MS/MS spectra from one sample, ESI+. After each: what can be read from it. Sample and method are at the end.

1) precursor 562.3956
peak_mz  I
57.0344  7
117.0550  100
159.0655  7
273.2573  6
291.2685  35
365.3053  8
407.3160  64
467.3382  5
Tentatively CCCCCCCCCCCCCC(CCCC(CC(=O)OC(CO)COC(C)=O)OC(C)=O)OC(C)=O or a related isomer (C29H52O9, [M+NH4]+). Class: Carboxylic acids and derivatives. (p = 0.52). Elutes at 7.5 min.
Peak assignments: 57.0344: C3H5O+ | 117.0550: C5H9O3+ | 159.0655: C7H11O4+ | 273.2573: C20H33+ | 291.2685: C20H35O+ | 365.3053: C23H41O3+ | 467.3382: C27H47O6+ (C2H9NO3 lost)
Candidates for C29H52O9 [M+NH4]+, with the chance of each: CCCCCCCCCCCCCCC(CCC(CC(=O)OC(CO)COC(C)=O)OC(C)=O)OC(C)=O: 0.08 | CCCCCCCCCCCCCC(CCCC(CC(=O)OC(CO)COC(C)=O)OC(C)=O)OC(C)=O: 0.07 | CCCCCCCCCCCC(CCCCCC(CC(=O)OC(CO)COC(C)=O)OC(C)=O)OC(C)=O: 0.05 | CCCCCCCCCCCCC(CCCCC(CC(=O)OC(CO)COC(C)=O)OC(C)=O)OC(C)=O: 0.04 | something else: 0.76

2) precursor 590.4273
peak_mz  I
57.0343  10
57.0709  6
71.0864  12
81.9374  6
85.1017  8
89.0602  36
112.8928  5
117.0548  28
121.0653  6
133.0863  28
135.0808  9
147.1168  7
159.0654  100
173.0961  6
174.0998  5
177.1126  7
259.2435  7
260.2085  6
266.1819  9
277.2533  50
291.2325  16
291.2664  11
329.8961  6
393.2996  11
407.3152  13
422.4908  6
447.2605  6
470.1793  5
Tentatively CCCCCCCCCc1ccc(OCCOCCOCCOCCOCCOCCOCCOCCO)cc1 or a related isomer (C31H56O9, [M+NH4]+). A better scan would help confirm this. (p = 0.50). Elutes at 7.4 min.
Peak assignments: 57.0343: C3H5O+ | 57.0709: C4H9+ | 71.0864: C5H11+ | 85.1017: C6H13+ | 117.0548: C5H9O3+ | 121.0653: C8H9O+ | 135.0808: C9H11O+ | 147.1168: C11H15+ | 159.0654: C7H11O4+ | 173.0961: C12H13O+ | 259.2435: C19H31+ | 277.2533: C19H33O+ | 291.2325: C19H31O2+ | 447.2605: C22H39O9+
Candidates for C31H56O9 [M+NH4]+, with the chance of each: CCCCCCCCCc1ccc(OCCOCCOCCOCCOCCOCCOCCOCCO)cc1: 0.24 | CCCCCCC(C)(C)c1ccc(OCCOCCOCCOCCOCCOCCOCCOCCO)cc1: 0.16 | something else: 0.60

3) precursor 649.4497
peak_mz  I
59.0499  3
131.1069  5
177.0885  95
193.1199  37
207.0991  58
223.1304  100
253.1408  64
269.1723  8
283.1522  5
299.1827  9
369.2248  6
Best ion formula, uncertain: C32H66NaO11+. Another ion of the same compound would help confirm this. (p = 0.62). Elutes at 7.5 min.
Peak assignments: 131.1069: C7H15O2+ | 269.1723: C13H26NaO4+ | 299.1827: C14H28NaO5+

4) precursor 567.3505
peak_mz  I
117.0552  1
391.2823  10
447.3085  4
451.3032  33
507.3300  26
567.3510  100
Tentatively CCCCCCCCCCCC(CCCCCC(CC(=O)OC(CO)COC(C)=O)OC(C)=O)OC(C)=O or a related isomer (C29H52O9, [M+Na]+). Class: Carboxylic acids and derivatives. (p = 0.53). Elutes at 7.5 min.
Peak assignments: 391.2823: C22H40NaO4+ | 447.3085: C25H44NaO5+ | 451.3032: C24H44NaO6+ | 507.3300: C27H48NaO7+ (C2H4O2 lost) | 567.3510: C29H52NaO9+ (precursor)
Candidates for C29H52O9 [M+Na]+, with the chance of each: CCCCCCCCCCCCC(CCCCC(CC(=O)OC(CO)COC(C)=O)OC(C)=O)OC(C)=O: 0.17 | CCCCCCCCCCCCCCC(CCC(CC(=O)OC(CO)COC(C)=O)OC(C)=O)OC(C)=O: 0.15 | CCCCCCCCCCCC(CCCCCC(CC(=O)OC(CO)COC(C)=O)OC(C)=O)OC(C)=O: 0.12 | CCCCCCCCCCCCCC(CCCC(CC(=O)OC(CO)COC(C)=O)OC(C)=O)OC(C)=O: 0.12 | CCCCCCCCCCCCCCC(CCC(CC(=O)OCC(O)COC(C)=O)OC(C)=O)OC(C)=O: 0.03 | something else: 0.41

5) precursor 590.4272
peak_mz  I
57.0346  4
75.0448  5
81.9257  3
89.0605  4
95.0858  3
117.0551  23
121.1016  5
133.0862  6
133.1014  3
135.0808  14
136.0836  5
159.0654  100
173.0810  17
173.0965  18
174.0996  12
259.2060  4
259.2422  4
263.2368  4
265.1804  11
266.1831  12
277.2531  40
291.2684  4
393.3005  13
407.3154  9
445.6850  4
Likely formula C31H56O9 ([M+NH4]+, ion C31H60NO9+). A better scan would help confirm this. (p = 0.80). Elutes at 7.5 min.
Peak assignments: 75.0448: C3H7O2+ | 117.0551: C5H9O3+ | 121.1016: C9H13+ | 135.0808: C9H11O+ | 159.0654: C7H11O4+ | 173.0810: C8H13O4+ | 173.0965: C12H13O+ | 259.2060: C18H27O+ | 259.2422: C19H31+ | 265.1804: C16H25O3+ | 277.2531: C19H33O+
Candidates for C31H56O9 [M+NH4]+, with the chance of each: CCCCCCCCCc1ccc(OCCOCCOCCOCCOCCOCCOCCOCCO)cc1: 0.22 | CCCCCCC(C)(C)c1ccc(OCCOCCOCCOCCOCCOCCOCCOCCO)cc1: 0.14 | something else: 0.64

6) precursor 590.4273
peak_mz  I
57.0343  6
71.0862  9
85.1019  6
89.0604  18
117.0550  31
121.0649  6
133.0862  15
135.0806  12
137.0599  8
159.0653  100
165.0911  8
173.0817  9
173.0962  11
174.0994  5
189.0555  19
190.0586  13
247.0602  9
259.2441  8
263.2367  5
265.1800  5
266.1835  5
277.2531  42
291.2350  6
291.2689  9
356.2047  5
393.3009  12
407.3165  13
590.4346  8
Likely formula C31H56O9 ([M+NH4]+, ion C31H60NO9+). A better scan would help confirm this. (p = 0.84). Elutes at 7.4 min.
Peak assignments: 57.0343: C3H5O+ | 71.0862: C5H11+ | 85.1019: C6H13+ | 117.0550: C5H9O3+ | 121.0649: C8H9O+ | 135.0806: C9H11O+ | 137.0599: C8H9O2+ | 159.0653: C7H11O4+ | 165.0911: C10H13O2+ | 173.0817: C8H13O4+ | 173.0962: C12H13O+ | 189.0555: C11H9O3+ | 247.0602: C13H11O5+ | 263.2367: C18H31O+ | 265.1800: C16H25O3+ | 277.2531: C19H33O+ | 291.2689: C20H35O+
Candidates for C31H56O9 [M+NH4]+, with the chance of each: CCCCCCCCCc1ccc(OCCOCCOCCOCCOCCOCCOCCOCCO)cc1: 0.24 | CCCCCCC(C)(C)c1ccc(OCCOCCOCCOCCOCCOCCOCCOCCO)cc1: 0.16 | something else: 0.60

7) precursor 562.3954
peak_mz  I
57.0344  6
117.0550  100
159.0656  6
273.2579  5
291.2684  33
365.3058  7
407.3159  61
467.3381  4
Tentatively CCCCCCCCCCCCCC(CCCC(CC(=O)OC(CO)COC(C)=O)OC(C)=O)OC(C)=O or a related isomer (C29H52O9, [M+NH4]+). (p = 0.52). Elutes at 7.5 min.
Peak assignments: 57.0344: C3H5O+ | 117.0550: C5H9O3+ | 159.0656: C7H11O4+ | 273.2579: C20H33+ | 291.2684: C20H35O+ | 365.3058: C23H41O3+ | 467.3381: C27H47O6+ (C2H9NO3 lost)
Candidates for C29H52O9 [M+NH4]+, with the chance of each: CCCCCCCCCCCCCCC(CCC(CC(=O)OC(CO)COC(C)=O)OC(C)=O)OC(C)=O: 0.08 | CCCCCCCCCCCCCC(CCCC(CC(=O)OC(CO)COC(C)=O)OC(C)=O)OC(C)=O: 0.07 | CCCCCCCCCCCC(CCCCCC(CC(=O)OC(CO)COC(C)=O)OC(C)=O)OC(C)=O: 0.05 | CCCCCCCCCCCCC(CCCCC(CC(=O)OC(CO)COC(C)=O)OC(C)=O)OC(C)=O: 0.04 | something else: 0.76

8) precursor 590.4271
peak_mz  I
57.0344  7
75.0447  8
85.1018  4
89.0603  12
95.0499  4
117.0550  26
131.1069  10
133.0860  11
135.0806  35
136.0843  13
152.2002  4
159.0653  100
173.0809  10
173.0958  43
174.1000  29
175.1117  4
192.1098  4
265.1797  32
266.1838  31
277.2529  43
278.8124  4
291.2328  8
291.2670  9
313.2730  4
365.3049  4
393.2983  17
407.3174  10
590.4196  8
Likely formula C31H56O9 ([M+NH4]+, ion C31H60NO9+). A better scan would help confirm this. (p = 0.72). Elutes at 7.5 min.
Peak assignments: 57.0344: C3H5O+ | 75.0447: C3H7O2+ | 95.0499: C6H7O+ | 117.0550: C5H9O3+ | 131.1069: C7H15O2+ | 135.0806: C9H11O+ | 159.0653: C7H11O4+ | 173.0809: C8H13O4+ | 173.0958: C12H13O+ | 175.1117: C12H15O+ | 265.1797: C16H25O3+ | 277.2529: C19H33O+ | 291.2328: C19H31O2+ | 291.2670: C20H35O+ | 365.3049: C23H41O3+
Candidates for C31H56O9 [M+NH4]+, with the chance of each: CCCCCCCCCc1ccc(OCCOCCOCCOCCOCCOCCOCCOCCO)cc1: 0.22 | CCCCCCC(C)(C)c1ccc(OCCOCCOCCOCCOCCOCCOCCOCCO)cc1: 0.14 | something else: 0.64

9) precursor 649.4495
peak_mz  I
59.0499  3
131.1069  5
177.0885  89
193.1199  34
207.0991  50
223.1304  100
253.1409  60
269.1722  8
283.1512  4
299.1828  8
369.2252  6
Small ions: 131.1069 C7H15O2+. Tentative formulas, best first: C32H66NaO11+ (score 0.33, explains 95%). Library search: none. Elutes at 7.5 min.

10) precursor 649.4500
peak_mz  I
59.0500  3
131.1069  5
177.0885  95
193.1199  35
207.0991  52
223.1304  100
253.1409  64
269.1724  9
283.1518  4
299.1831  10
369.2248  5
Small ions: 131.1069 C7H15O2+. Tentative formulas, best first: C32H66NaO11+ (score 0.15, explains 97%). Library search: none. Elutes at 7.4 min.

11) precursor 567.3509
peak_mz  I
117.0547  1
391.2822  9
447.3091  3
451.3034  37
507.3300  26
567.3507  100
Tentatively CCCCCCCCCCCC(CCCCCC(CC(=O)OC(CO)COC(C)=O)OC(C)=O)OC(C)=O or a related isomer (C29H52O9, [M+Na]+). Class: Carboxylic acids and derivatives. (p = 0.53). Elutes at 7.4 min.
Peak assignments: 391.2822: C22H40NaO4+ | 451.3034: C24H44NaO6+ | 507.3300: C27H48NaO7+ (C2H4O2 lost) | 567.3507: C29H52NaO9+ (precursor)
Candidates for C29H52O9 [M+Na]+, with the chance of each: CCCCCCCCCCCCC(CCCCC(CC(=O)OC(CO)COC(C)=O)OC(C)=O)OC(C)=O: 0.17 | CCCCCCCCCCCCCCC(CCC(CC(=O)OC(CO)COC(C)=O)OC(C)=O)OC(C)=O: 0.15 | CCCCCCCCCCCC(CCCCCC(CC(=O)OC(CO)COC(C)=O)OC(C)=O)OC(C)=O: 0.12 | CCCCCCCCCCCCCC(CCCC(CC(=O)OC(CO)COC(C)=O)OC(C)=O)OC(C)=O: 0.12 | CCCCCCCCCCCCCCC(CCC(CC(=O)OCC(O)COC(C)=O)OC(C)=O)OC(C)=O: 0.03 | something else: 0.41

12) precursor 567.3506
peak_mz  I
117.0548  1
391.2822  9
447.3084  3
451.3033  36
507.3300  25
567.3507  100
Tentatively CCCCCCCCCCCC(CCCCCC(CC(=O)OC(CO)COC(C)=O)OC(C)=O)OC(C)=O or a related isomer (C29H52O9, [M+Na]+). Class: Carboxylic acids and derivatives. (p = 0.53). Elutes at 7.5 min.
Peak assignments: 391.2822: C22H40NaO4+ | 447.3084: C25H44NaO5+ | 451.3033: C24H44NaO6+ | 507.3300: C27H48NaO7+ (C2H4O2 lost) | 567.3507: C29H52NaO9+ (precursor)
Candidates for C29H52O9 [M+Na]+, with the chance of each: CCCCCCCCCCCCC(CCCCC(CC(=O)OC(CO)COC(C)=O)OC(C)=O)OC(C)=O: 0.17 | CCCCCCCCCCCCCCC(CCC(CC(=O)OC(CO)COC(C)=O)OC(C)=O)OC(C)=O: 0.15 | CCCCCCCCCCCC(CCCCCC(CC(=O)OC(CO)COC(C)=O)OC(C)=O)OC(C)=O: 0.12 | CCCCCCCCCCCCCC(CCCC(CC(=O)OC(CO)COC(C)=O)OC(C)=O)OC(C)=O: 0.12 | CCCCCCCCCCCCCCC(CCC(CC(=O)OCC(O)COC(C)=O)OC(C)=O)OC(C)=O: 0.03 | something else: 0.41

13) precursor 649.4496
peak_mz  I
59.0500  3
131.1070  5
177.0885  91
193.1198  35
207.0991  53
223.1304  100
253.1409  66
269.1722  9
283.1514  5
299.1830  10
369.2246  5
Small ions: 131.1070 C7H15O2+. Tentative formulas, best first: C32H66NaO11+ (score 0.17, explains 96%). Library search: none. Elutes at 7.5 min.

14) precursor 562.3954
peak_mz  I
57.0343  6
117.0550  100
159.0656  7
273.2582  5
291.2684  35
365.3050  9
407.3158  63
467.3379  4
Tentatively CCCCCCCCCCCCCC(CCCC(CC(=O)OC(CO)COC(C)=O)OC(C)=O)OC(C)=O or a related isomer (C29H52O9, [M+NH4]+). Class: Carboxylic acids and derivatives. (p = 0.52). Elutes at 7.5 min.
Peak assignments: 57.0343: C3H5O+ | 117.0550: C5H9O3+ | 159.0656: C7H11O4+ | 273.2582: C20H33+ | 291.2684: C20H35O+ | 365.3050: C23H41O3+ | 467.3379: C27H47O6+ (C2H9NO3 lost)
Candidates for C29H52O9 [M+NH4]+, with the chance of each: CCCCCCCCCCCCCCC(CCC(CC(=O)OC(CO)COC(C)=O)OC(C)=O)OC(C)=O: 0.08 | CCCCCCCCCCCCCC(CCCC(CC(=O)OC(CO)COC(C)=O)OC(C)=O)OC(C)=O: 0.07 | CCCCCCCCCCCC(CCCCCC(CC(=O)OC(CO)COC(C)=O)OC(C)=O)OC(C)=O: 0.05 | CCCCCCCCCCCCC(CCCCC(CC(=O)OC(CO)COC(C)=O)OC(C)=O)OC(C)=O: 0.04 | something else: 0.76

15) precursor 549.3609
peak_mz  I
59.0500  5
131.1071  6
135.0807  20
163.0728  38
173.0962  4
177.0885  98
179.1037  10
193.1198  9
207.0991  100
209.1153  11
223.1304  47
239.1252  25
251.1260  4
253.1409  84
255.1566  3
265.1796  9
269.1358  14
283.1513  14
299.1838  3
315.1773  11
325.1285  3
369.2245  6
Small ions: 135.0807 C9H11O+, 131.1071 C7H15O2+. No confident formula. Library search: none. Elutes at 7.5 min.

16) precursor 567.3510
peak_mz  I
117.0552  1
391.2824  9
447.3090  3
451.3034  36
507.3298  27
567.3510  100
Tentatively CCCCCCCCCCCC(CCCCCC(CC(=O)OC(CO)COC(C)=O)OC(C)=O)OC(C)=O or a related isomer (C29H52O9, [M+Na]+). Class: Carboxylic acids and derivatives. (p = 0.53). Elutes at 7.4 min.
Peak assignments: 391.2824: C22H40NaO4+ | 451.3034: C24H44NaO6+ | 507.3298: C27H48NaO7+ (C2H4O2 lost) | 567.3510: C29H52NaO9+ (precursor)
Candidates for C29H52O9 [M+Na]+, with the chance of each: CCCCCCCCCCCCC(CCCCC(CC(=O)OC(CO)COC(C)=O)OC(C)=O)OC(C)=O: 0.17 | CCCCCCCCCCCCCCC(CCC(CC(=O)OC(CO)COC(C)=O)OC(C)=O)OC(C)=O: 0.15 | CCCCCCCCCCCC(CCCCCC(CC(=O)OC(CO)COC(C)=O)OC(C)=O)OC(C)=O: 0.12 | CCCCCCCCCCCCCC(CCCC(CC(=O)OC(CO)COC(C)=O)OC(C)=O)OC(C)=O: 0.12 | CCCCCCCCCCCCCCC(CCC(CC(=O)OCC(O)COC(C)=O)OC(C)=O)OC(C)=O: 0.03 | something else: 0.41

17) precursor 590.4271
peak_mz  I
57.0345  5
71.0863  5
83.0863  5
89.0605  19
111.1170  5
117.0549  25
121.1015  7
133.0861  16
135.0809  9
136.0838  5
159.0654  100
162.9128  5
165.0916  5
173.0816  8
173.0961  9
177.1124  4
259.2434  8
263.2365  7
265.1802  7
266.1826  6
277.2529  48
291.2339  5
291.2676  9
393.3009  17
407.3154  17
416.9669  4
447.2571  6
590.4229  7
Likely formula C31H56O9 ([M+NH4]+, ion C31H60NO9+). A better scan would help confirm this. (p = 0.78). Elutes at 7.5 min.
Peak assignments: 57.0345: C3H5O+ | 71.0863: C5H11+ | 83.0863: C6H11+ | 111.1170: C8H15+ | 117.0549: C5H9O3+ | 121.1015: C9H13+ | 135.0809: C9H11O+ | 159.0654: C7H11O4+ | 165.0916: C10H13O2+ | 173.0816: C8H13O4+ | 173.0961: C12H13O+ | 259.2434: C19H31+ | 263.2365: C18H31O+ | 265.1802: C16H25O3+ | 277.2529: C19H33O+ | 291.2676: C20H35O+ | 447.2571: C22H39O9+ | 590.4229: C31H60NO9+ (precursor)
Candidates for C31H56O9 [M+NH4]+, with the chance of each: CCCCCCCCCc1ccc(OCCOCCOCCOCCOCCOCCOCCOCCO)cc1: 0.22 | CCCCCCC(C)(C)c1ccc(OCCOCCOCCOCCOCCOCCOCCOCCO)cc1: 0.14 | something else: 0.64

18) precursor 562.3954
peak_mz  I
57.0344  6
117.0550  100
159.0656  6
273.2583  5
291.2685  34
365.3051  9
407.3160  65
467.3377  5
Tentatively CCCCCCCCCCCCCC(CCCC(CC(=O)OC(CO)COC(C)=O)OC(C)=O)OC(C)=O or a related isomer (C29H52O9, [M+NH4]+). (p = 0.52). Elutes at 7.5 min.
Peak assignments: 57.0344: C3H5O+ | 117.0550: C5H9O3+ | 159.0656: C7H11O4+ | 273.2583: C20H33+ | 291.2685: C20H35O+ | 365.3051: C23H41O3+ | 467.3377: C27H47O6+ (C2H9NO3 lost)
Candidates for C29H52O9 [M+NH4]+, with the chance of each: CCCCCCCCCCCCCCC(CCC(CC(=O)OC(CO)COC(C)=O)OC(C)=O)OC(C)=O: 0.08 | CCCCCCCCCCCCCC(CCCC(CC(=O)OC(CO)COC(C)=O)OC(C)=O)OC(C)=O: 0.07 | CCCCCCCCCCCC(CCCCCC(CC(=O)OC(CO)COC(C)=O)OC(C)=O)OC(C)=O: 0.05 | CCCCCCCCCCCCC(CCCCC(CC(=O)OC(CO)COC(C)=O)OC(C)=O)OC(C)=O: 0.04 | something else: 0.76

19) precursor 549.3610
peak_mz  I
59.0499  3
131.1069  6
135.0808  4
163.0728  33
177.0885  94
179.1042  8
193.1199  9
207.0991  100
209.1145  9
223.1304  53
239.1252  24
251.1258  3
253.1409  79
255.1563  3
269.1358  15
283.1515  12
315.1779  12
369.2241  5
Small ions: 131.1069 C7H15O2+. No confident formula. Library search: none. Elutes at 7.5 min.

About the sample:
Species: Hibiscus sabdariffa
Acquired on: Orbitrap Fusion
Sample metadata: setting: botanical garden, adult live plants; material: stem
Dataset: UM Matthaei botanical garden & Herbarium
Tags: Plant peptides
